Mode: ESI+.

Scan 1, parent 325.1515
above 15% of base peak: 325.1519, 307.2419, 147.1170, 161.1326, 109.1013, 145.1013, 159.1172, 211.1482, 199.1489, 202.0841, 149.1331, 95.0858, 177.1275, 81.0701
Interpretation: Ion formula probably C17H20F3N2O+. A better scan would help confirm this. Elutes at 4.6 min.
Peak formulas, by exact mass: 325.1519: precursor | 211.1482: C16H19+ | 202.0841: C10H11F3N+ | 177.1275: C12H17O+ | 161.1326: C12H17+ | 159.1172: C12H15+ | 147.1170: C11H15+ | 145.1013: C11H13+ | 109.1013: C8H13+ | 95.0858: C7H11+ | 81.0701: C6H9+

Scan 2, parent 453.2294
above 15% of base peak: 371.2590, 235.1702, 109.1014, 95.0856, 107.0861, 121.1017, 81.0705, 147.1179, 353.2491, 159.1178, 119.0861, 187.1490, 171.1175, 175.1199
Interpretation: Small ions: 171.1175 C13H15+, 159.1178 C12H15+, 147.1179 C11H15+, 121.1017 C9H13+, 119.0861 C9H11+, 109.1014 C8H13+, 107.0861 C8H11+, 95.0856 C7H11+, 81.0705 C6H9+. Candidate ion formulas, none certain: C24H37O6S+ (score 0.09, explains 96%). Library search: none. Elutes at 4.4 min.

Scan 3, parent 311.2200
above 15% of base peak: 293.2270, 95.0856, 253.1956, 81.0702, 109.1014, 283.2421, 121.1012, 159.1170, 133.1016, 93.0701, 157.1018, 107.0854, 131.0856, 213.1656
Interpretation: Ion formula probably C18H31O4+. A better scan would help confirm this. Elutes at 4.6 min.
Peak formulas, by exact mass: 159.1170: C12H15+ | 157.1018: C12H13+ | 133.1016: C10H13+ | 131.0856: C10H11+ | 121.1012: C9H13+ | 109.1014: C8H13+ | 107.0854: C8H11+ | 95.0856: C7H11+ | 93.0701: C7H9+ | 81.0702: C6H9+

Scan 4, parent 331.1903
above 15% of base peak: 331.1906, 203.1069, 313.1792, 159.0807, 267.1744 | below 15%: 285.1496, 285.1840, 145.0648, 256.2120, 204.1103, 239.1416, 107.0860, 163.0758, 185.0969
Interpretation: Likely 15-Hydroxy-7-oxodehydroabietic acid, CC(C)(O)c1ccc2c(c1)C(=O)CC1C(C)(C(=O)O)CCCC21C or a close isomer (C20H26O4, [M+H]+). Likely class: Prenol lipids. Elutes at 4.6 min.
Chance of each structure for C20H26O4 [M+H]+: 15-Hydroxy-7-oxodehydroabietic acid, CC(C)(O)c1ccc2c(c1)C(=O)CC1C(C)(C(=O)O)CCCC21C, p=0.46 | CC(CO)c1ccc2c(c1)C(=O)CC1C(C)(C(=O)O)CCCC21C (in silico), p=0.03 | none of these, p=0.51
Peak formulas, by exact mass: 331.1906: precursor | 313.1792: C20H25O3+ | 285.1840: C19H25O2+ | 285.1496: C18H21O3+ | 267.1744: C19H23O+ | 203.1069: C13H15O2+ | 185.0969: C13H13O+ | 163.0758: C10H11O2+ | 159.0807: C11H11O+ | 145.0648: C10H9O+ | 107.0860: C8H11+

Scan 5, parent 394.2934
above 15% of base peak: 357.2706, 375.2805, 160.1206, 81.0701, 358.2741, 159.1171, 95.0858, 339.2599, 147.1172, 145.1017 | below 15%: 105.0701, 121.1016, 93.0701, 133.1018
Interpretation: Small ions: 159.1171 C12H15+, 147.1172 C11H15+, 145.1017 C11H13+, 133.1018 C10H13+, 121.1016 C9H13+, 105.0701 C8H9+, 95.0858 C7H11+, 93.0701 C7H9+, 81.0701 C6H9+. No formula scored well. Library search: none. Elutes at 4.7 min.

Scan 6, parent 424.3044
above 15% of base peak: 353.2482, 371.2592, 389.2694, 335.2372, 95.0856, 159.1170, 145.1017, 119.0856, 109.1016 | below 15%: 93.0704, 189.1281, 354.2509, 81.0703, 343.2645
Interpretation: Likely CC(CCC(=O)O)C1CCC2C3C(=O)C(O)C4CC(O)CCC4(C)C3CCC12C or a close isomer (C24H38O5, [M+NH4]+). Elutes at 4.8 min.
Chance of each structure for C24H38O5 [M+NH4]+: CC(CCC(=O)O)C1CCC2C3C(=O)C(O)C4CC(O)CCC4(C)C3CCC12C, p=0.11 | none of these, p=0.89
Peak formulas, by exact mass: 389.2694: C24H37O4+ | 371.2592: C24H35O3+ | 353.2482: C24H33O2+ | 343.2645: C23H35O2+ | 335.2372: C24H31O+ | 189.1281: C13H17O+ | 159.1170: C12H15+ | 145.1017: C11H13+ | 119.0856: C9H11+ | 109.1016: C8H13+ | 95.0856: C7H11+ | 93.0704: C7H9+ | 81.0703: C6H9+

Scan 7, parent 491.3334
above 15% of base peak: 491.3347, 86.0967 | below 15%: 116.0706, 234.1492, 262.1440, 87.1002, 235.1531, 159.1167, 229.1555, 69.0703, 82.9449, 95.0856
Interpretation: Small ions: 159.1167 C12H15+, 116.0706 C5H10NO2+, 86.0967 C5H12N+. Commonly read as 86.0967 (leucine or isoleucine immonium), though other structures fit. Candidate ion formulas, none certain: C24H47N2O8+ (score 0.16, explains 88%). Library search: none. Elutes at 4.5 min.

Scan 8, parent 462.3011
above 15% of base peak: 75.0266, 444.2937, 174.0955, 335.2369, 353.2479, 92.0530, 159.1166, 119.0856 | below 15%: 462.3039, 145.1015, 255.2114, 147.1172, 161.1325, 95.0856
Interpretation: Small ions: 161.1325 C12H17+, 159.1166 C12H15+, 147.1172 C11H15+, 145.1015 C11H13+, 119.0856 C9H11+, 95.0856 C7H11+. Candidate ion formulas, none certain: C27H44NO3S+ (score 0.30, explains 94%). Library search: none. Elutes at 4.4 min.

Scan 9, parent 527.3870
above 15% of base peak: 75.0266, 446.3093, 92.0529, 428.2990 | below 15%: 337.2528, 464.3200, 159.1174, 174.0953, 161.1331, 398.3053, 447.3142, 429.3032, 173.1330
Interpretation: Ion formula probably C29H55N2O4S+. Likely class: Steroids and steroid derivatives. A better scan would help confirm this. Elutes at 4.8 min.
Peak formulas, by exact mass: 464.3200: C27H46NO3S+ | 446.3093: C27H44NO2S+ | 428.2990: C27H42NOS+ | 398.3053: C26H40NO2+ | 337.2528: C16H37N2O3S+ | 174.0953: C8H16NOS+ | 173.1330: C13H17+ | 161.1331: C12H17+ | 159.1174: C12H15+ | 92.0529: C3H10NS+ | 75.0266: C3H7S+

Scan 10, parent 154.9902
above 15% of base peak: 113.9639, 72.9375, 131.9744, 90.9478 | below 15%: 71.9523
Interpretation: Reads as inorganic or metal-containing ion. Elutes at 4.8 min.

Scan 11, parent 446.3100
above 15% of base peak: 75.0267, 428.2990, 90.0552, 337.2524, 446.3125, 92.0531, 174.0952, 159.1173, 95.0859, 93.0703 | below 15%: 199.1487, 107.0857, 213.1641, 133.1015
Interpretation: Ion formula probably C27H44NO2S+. Elutes at 4.6 min.
Chance of each structure: CSCCNC(=O)CCC(C)C1CCC2C3C(O)C(O)C4CC(O)CCC4(C)C3CCC12C as [M+H-2H2O]+, p=0.17 | CSCCNC(=O)CCC(C)C1CCC2C3C(O)CC4CC(=O)CCC4(C)C3CCC12C as [M+H-H2O]+ (in silico), p=0.06 | none of these, p=0.77
Peak formulas, by exact mass: 446.3125: precursor | 428.2990: C27H42NOS+ | 337.2524: C24H33O+ | 213.1641: C16H21+ | 199.1487: C15H19+ | 174.0952: C8H16NOS+ | 159.1173: C12H15+ | 133.1015: C10H13+ | 107.0857: C8H11+ | 95.0859: C7H11+ | 93.0703: C7H9+ | 92.0531: C3H10NS+ | 90.0552: C3H8NO2+ | 75.0267: C3H7S+

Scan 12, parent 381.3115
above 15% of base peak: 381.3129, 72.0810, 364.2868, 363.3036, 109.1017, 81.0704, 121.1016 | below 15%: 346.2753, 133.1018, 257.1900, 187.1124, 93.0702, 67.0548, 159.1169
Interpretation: Ion formula probably C22H41N2O3+. Elutes at 4.6 min.
Peak formulas, by exact mass: 381.3129: precursor | 364.2868: C22H38NO3+ | 346.2753: C22H36NO2+ | 187.1124: C13H15O+ | 159.1169: C12H15+ | 133.1018: C10H13+ | 121.1016: C9H13+ | 109.1017: C8H13+ | 93.0702: C7H9+ | 81.0704: C6H9+ | 72.0810: C4H10N+ | 67.0548: C5H7+

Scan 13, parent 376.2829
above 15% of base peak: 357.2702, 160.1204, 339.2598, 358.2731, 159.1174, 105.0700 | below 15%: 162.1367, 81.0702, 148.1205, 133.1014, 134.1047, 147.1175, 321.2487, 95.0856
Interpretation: Ion formula probably C23H38NO3+. Some main peaks are unassigned, so the spectrum may be mixed. Elutes at 4.7 min.

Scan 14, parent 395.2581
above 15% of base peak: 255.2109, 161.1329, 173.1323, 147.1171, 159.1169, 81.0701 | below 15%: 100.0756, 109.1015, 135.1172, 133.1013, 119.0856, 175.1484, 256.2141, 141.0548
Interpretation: Small ions: 173.1323 C13H17+, 161.1329 C12H17+, 159.1169 C12H15+, 147.1171 C11H15+, 135.1172 C10H15+, 133.1013 C10H13+, 119.0856 C9H11+, 109.1015 C8H13+, 81.0701 C6H9+. No formula scored well. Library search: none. Elutes at 4.9 min.

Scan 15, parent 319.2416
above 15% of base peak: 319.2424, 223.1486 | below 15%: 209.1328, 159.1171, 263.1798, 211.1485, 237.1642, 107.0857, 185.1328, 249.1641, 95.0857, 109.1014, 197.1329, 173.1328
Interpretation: Ion formula probably C24H31+. Elutes at 4.5 min.
Peak formulas, by exact mass: 319.2424: precursor | 263.1798: C20H23+ | 249.1641: C19H21+ | 237.1642: C18H21+ | 223.1486: C17H19+ | 211.1485: C16H19+ | 209.1328: C16H17+ | 197.1329: C15H17+ | 185.1328: C14H17+ | 173.1328: C13H17+ | 159.1171: C12H15+ | 109.1014: C8H13+ | 107.0857: C8H11+ | 95.0857: C7H11+

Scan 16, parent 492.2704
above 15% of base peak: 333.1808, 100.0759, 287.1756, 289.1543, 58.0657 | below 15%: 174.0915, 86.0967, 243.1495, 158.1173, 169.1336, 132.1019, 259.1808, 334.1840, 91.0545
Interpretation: Ion formula probably C25H38N3O7+. Elutes at 4.7 min.
Peak formulas, by exact mass: 333.1808: C18H25N2O4+ | 289.1543: C16H21N2O3+ | 287.1756: C17H23N2O2+ | 259.1808: C16H23N2O+ | 243.1495: C15H19N2O+ | 174.0915: C11H12NO+ | 169.1336: C9H17N2O+ | 158.1173: C8H16NO2+ | 132.1019: C6H14NO2+ | 100.0759: C5H10NO+ | 91.0545: C7H7+ | 86.0967: C5H12N+ | 58.0657: C3H8N+

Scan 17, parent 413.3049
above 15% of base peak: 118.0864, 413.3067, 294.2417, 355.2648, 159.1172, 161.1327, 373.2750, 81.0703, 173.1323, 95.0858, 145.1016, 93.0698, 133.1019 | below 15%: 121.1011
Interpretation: Ion formula C27H41O3+; adduct and structure open. Elutes at 4.8 min.
Peak formulas, by exact mass: 413.3067: precursor | 373.2750: C24H37O3+ | 355.2648: C24H35O2+ | 173.1323: C13H17+ | 161.1327: C12H17+ | 159.1172: C12H15+ | 145.1016: C11H13+ | 133.1019: C10H13+ | 121.1011: C9H13+ | 95.0858: C7H11+ | 93.0698: C7H9+ | 81.0703: C6H9+

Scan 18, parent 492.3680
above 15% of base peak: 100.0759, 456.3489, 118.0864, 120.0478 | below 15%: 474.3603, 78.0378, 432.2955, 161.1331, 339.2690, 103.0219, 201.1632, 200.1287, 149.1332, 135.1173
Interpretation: Tentatively Val-UDCA, CC(C)C(NC(=O)CCC(C)C1CCC2C3C(O)CC4CC(O)CCC4(C)C3CCC12C)C(=O)O or a related isomer (C29H49NO5, [M+H]+). Elutes at 4.8 min.
Peak formulas, by exact mass: 474.3603: C29H48NO4+ | 456.3489: C29H46NO3+ | 201.1632: C15H21+ | 200.1287: C10H18NO3+ | 161.1331: C12H17+ | 149.1332: C11H17+ | 135.1173: C10H15+ | 118.0864: C5H12NO2+ | 100.0759: C5H10NO+

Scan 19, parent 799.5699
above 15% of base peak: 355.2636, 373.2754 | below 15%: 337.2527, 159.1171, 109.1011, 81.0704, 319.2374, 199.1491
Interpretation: Ion formula probably C48H79O9+. This ion alone may not settle the call. Elutes at 4.5 min.
Peak formulas, by exact mass: 373.2754: C24H37O3+ | 355.2636: C24H35O2+ | 337.2527: C24H33O+ | 199.1491: C15H19+ | 159.1171: C12H15+ | 109.1011: C8H13+ | 81.0704: C6H9+

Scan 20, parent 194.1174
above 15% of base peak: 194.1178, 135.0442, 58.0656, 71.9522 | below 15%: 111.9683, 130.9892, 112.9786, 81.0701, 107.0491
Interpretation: C11H16NO2+; most likely C11H16NO2 as [M]+. No structure assigned. Elutes at 4.4 min.
Chance of each structure for C11H16NO2 [M]+: (4-carboxyphenyl)methyl-trimethylazanium, C[N+](C)(C)Cc1ccc(C(=O)O)cc1, p=0.48 | (3-carboxyphenyl)methyl-trimethylazanium, C[N+](C)(C)Cc1cccc(C(=O)O)c1, p=0.03 | none of these, p=0.49
Peak formulas, by exact mass: 194.1178: precursor | 135.0442: C8H7O2+ | 107.0491: C7H7O+ | 81.0701: C6H9+ | 58.0656: C3H8N+

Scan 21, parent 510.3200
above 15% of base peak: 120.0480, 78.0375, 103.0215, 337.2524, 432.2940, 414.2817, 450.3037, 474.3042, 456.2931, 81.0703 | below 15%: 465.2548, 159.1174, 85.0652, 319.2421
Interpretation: Small ions: 159.1174 C12H15+, 85.0652 C5H9O+, 81.0703 C6H9+. No formula scored well. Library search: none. Elutes at 4.7 min.

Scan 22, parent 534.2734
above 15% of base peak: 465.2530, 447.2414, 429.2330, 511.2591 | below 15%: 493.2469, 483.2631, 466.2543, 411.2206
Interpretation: Candidate ion formulas, none certain: C25H44NO9S+ (score 0.23, explains 85%). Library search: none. Elutes at 4.7 min.

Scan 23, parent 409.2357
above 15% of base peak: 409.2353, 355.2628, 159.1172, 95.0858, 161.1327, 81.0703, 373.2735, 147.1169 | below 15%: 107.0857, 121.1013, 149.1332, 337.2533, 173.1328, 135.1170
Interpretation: Ion formula probably C24H34NaO4+. Elutes at 4.8 min.
Peak formulas, by exact mass: 409.2353: precursor | 173.1328: C13H17+ | 161.1327: C12H17+ | 159.1172: C12H15+ | 149.1332: C11H17+ | 147.1169: C11H15+ | 135.1170: C10H15+ | 121.1013: C9H13+ | 107.0857: C8H11+ | 95.0858: C7H11+ | 81.0703: C6H9+

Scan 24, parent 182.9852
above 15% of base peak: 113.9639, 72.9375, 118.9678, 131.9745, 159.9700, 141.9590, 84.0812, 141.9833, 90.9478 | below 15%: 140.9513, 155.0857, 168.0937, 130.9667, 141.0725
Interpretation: Reads as inorganic or metal-containing ion. Elutes at 4.8 min.

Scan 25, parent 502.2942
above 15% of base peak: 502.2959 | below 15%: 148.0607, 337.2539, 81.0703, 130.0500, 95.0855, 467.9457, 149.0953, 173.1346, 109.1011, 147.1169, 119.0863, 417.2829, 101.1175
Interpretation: C27H45NNaO4S+; most likely C27H45NO4S as [M+Na]+. No structure assigned. This ion alone may not settle the call. Elutes at 4.4 min.
Peak formulas, by exact mass: 502.2959: precursor | 148.0607: C5H10NO4+ | 147.1169: C11H15+ | 130.0500: C5H8NO3+ | 119.0863: C9H11+ | 109.1011: C8H13+ | 95.0855: C7H11+ | 81.0703: C6H9+

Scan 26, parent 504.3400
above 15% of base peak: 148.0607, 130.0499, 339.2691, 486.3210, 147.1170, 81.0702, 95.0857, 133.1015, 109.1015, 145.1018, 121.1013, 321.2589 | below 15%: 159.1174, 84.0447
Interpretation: Small ions: 159.1174 C12H15+, 147.1170 C11H15+, 145.1018 C11H13+, 133.1015 C10H13+, 130.0499 C5H8NO3+, 121.1013 C9H13+, 109.1015 C8H13+, 95.0857 C7H11+, 84.0447 C4H6NO+, 81.0702 C6H9+. No formula scored well. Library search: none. Elutes at 4.5 min.

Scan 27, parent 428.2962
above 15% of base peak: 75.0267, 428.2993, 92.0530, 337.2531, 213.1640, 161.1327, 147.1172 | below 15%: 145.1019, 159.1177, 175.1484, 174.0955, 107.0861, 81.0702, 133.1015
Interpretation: Candidate ion formulas, none certain: C27H42NOS+ (score 0.73, explains 100%). Top candidate: [M+H]+ of C27H41NOS. Assuming C27H42NOS+: peaks explained: 337.2531 C24H33O+, 213.1640 C16H21+, 175.1484 C13H19+, 174.0955 C8H16NOS+, 161.1327 C12H17+, 159.1177 C12H15+, 147.1172 C11H15+, 145.1019 C11H13+, 133.1015 C10H13+, 107.0861 C8H11+, 92.0530 C3H10NS+, 81.0702 C6H9+, 75.0267 C3H7S+. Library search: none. Elutes at 4.8 min.

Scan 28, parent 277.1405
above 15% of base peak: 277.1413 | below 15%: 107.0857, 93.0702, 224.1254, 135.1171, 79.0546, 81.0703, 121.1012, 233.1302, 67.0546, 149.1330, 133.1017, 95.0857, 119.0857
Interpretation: C14H22NaO4+; most likely C14H22O4 as [M+Na]+. No structure assigned. A better scan would help confirm this. Elutes at 4.8 min.
Peak formulas, by exact mass: 277.1413: precursor | 149.1330: C11H17+ | 135.1171: C10H15+ | 133.1017: C10H13+ | 121.1012: C9H13+ | 119.0857: C9H11+ | 107.0857: C8H11+ | 95.0857: C7H11+ | 93.0702: C7H9+ | 81.0703: C6H9+ | 79.0546: C6H7+ | 67.0546: C5H7+

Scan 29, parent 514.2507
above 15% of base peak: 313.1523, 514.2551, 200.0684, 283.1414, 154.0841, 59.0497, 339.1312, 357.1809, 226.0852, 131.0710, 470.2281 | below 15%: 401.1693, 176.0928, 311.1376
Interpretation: Ion formula probably C25H37N3NaO7+. This ion alone may not settle the call. Elutes at 4.7 min.
Peak formulas, by exact mass: 514.2551: precursor | 339.1312: C17H20N2NaO4+ | 313.1523: C16H22N2NaO3+ | 283.1414: C15H20N2NaO2+ | 200.0684: C10H11NNaO2+ | 176.0928: C7H14NO4+ | 154.0841: C6H13NNaO2+ | 131.0710: C6H11O3+ | 59.0497: C3H7O+

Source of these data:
Source: Rattus norvegicus
Mass spectrometer: Q Exactive
Preparation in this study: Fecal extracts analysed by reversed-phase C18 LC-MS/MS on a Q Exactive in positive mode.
This injection: treatment: control diet; material: feces
Dataset: ONR Primary - Rat - fecal
